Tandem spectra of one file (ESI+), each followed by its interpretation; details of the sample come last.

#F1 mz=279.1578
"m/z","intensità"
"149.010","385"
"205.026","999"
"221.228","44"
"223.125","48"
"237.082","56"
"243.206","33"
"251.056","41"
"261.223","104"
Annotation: The ion is C16H23O4+. A better scan would help confirm this. Some main peaks are unassigned, so the spectrum may be mixed. Observed at 11.9 min.

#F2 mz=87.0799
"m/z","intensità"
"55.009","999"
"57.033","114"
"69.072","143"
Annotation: The ion is C5H11O+. A better scan would help confirm this. Some main peaks are unassigned, so the spectrum may be mixed. Observed at 12.0 min.

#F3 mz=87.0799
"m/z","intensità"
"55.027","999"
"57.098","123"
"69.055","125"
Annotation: Best ion formula, uncertain: C5H11O+. A better scan would help confirm this. Some main peaks are unassigned, so the spectrum may be mixed. Observed at 12.0 min.

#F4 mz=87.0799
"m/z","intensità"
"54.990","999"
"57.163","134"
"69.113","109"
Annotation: Best ion formula, uncertain: C5H11O+. A better scan would help confirm this. Some main peaks are unassigned, so the spectrum may be mixed. Observed at 12.1 min.

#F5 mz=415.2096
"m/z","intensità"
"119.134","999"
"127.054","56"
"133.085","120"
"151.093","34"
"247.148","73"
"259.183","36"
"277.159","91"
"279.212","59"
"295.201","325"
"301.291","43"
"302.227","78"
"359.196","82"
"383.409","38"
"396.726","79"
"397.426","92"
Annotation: Best ion formula, uncertain: C24H31O6+. A better scan would help confirm this. Some main peaks are unassigned, so the spectrum may be mixed. Observed at 11.6 min.

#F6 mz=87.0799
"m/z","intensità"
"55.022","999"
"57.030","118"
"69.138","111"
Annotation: Best ion formula, uncertain: C5H11O+. A better scan would help confirm this. Some main peaks are unassigned, so the spectrum may be mixed. Observed at 12.0 min.

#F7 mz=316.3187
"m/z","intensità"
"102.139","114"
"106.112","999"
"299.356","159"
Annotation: Best ion formula, uncertain: C19H42NO2+. A better scan would help confirm this. Some main peaks are unassigned, so the spectrum may be mixed. Observed at 11.2 min.

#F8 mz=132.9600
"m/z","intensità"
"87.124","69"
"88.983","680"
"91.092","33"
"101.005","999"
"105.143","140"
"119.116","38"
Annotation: Likely inorganic or metal-containing ion. A better scan would help confirm this. Observed at 11.8 min.

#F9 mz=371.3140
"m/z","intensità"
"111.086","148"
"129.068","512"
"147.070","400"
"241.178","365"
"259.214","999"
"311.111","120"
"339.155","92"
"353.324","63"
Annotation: Best ion formula, uncertain: C22H43O4+. A better scan would help confirm this. Some main peaks are unassigned, so the spectrum may be mixed. Observed at 11.6 min.

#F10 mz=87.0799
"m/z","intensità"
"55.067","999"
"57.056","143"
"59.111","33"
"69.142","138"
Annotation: The ion is C5H11O+. A better scan would help confirm this. Some main peaks are unassigned, so the spectrum may be mixed. Observed at 12.0 min.

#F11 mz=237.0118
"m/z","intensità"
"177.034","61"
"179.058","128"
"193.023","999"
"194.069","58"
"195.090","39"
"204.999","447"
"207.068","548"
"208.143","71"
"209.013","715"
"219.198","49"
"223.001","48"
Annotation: Likely inorganic or metal-containing ion. A better scan would help confirm this. Observed at 12.0 min.

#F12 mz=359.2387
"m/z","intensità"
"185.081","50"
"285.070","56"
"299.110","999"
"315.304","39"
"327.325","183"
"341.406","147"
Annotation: Likely siloxane background ion. A better scan would help confirm this. Observed at 11.9 min.

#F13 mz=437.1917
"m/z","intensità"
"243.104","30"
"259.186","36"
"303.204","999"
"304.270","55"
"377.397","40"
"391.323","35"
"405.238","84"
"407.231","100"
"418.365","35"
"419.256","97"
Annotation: Best ion formula, uncertain: C24H30NaO6+. Another ion of the same compound would help confirm this. Some main peaks are unassigned, so the spectrum may be mixed. Observed at 11.5 min.

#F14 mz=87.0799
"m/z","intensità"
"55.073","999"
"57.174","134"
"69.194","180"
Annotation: Best ion formula, uncertain: C5H11O+. A better scan would help confirm this. Some main peaks are unassigned, so the spectrum may be mixed. Observed at 11.8 min.

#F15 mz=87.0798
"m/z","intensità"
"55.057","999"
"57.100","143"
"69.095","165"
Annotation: Best ion formula, uncertain: C5H11O+. A better scan would help confirm this. Some main peaks are unassigned, so the spectrum may be mixed. Observed at 11.9 min.

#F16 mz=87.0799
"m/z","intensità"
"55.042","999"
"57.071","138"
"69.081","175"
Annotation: Best ion formula, uncertain: C5H11O+. A better scan would help confirm this. Some main peaks are unassigned, so the spectrum may be mixed. Observed at 11.8 min.

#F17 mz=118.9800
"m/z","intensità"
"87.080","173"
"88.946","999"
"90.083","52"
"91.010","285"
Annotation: Likely inorganic or metal-containing ion. A better scan would help confirm this. Observed at 11.5 min.

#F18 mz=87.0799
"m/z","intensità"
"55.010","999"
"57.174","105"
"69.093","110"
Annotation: The ion is C5H11O+. A better scan would help confirm this. Some main peaks are unassigned, so the spectrum may be mixed. Observed at 12.1 min.

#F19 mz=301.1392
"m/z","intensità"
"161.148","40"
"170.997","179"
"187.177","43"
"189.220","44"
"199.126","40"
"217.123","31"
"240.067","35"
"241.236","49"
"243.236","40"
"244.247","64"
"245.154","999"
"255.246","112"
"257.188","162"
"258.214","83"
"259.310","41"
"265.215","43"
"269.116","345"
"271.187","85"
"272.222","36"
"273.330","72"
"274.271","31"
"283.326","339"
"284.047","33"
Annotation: Best ion formula, uncertain: C16H22NaO4+. Another ion of the same compound would help confirm this. Observed at 11.9 min.
Peak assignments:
269.116: C15H18NaO3+ (CH4O lost)

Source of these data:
Species: Homo sapiens
Instrument: LTQ Orbitrap Velos (Thermo Scientific)
Study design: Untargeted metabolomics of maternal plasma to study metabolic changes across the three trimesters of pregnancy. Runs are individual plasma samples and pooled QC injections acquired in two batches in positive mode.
Sample: material: maternal plasma
Project: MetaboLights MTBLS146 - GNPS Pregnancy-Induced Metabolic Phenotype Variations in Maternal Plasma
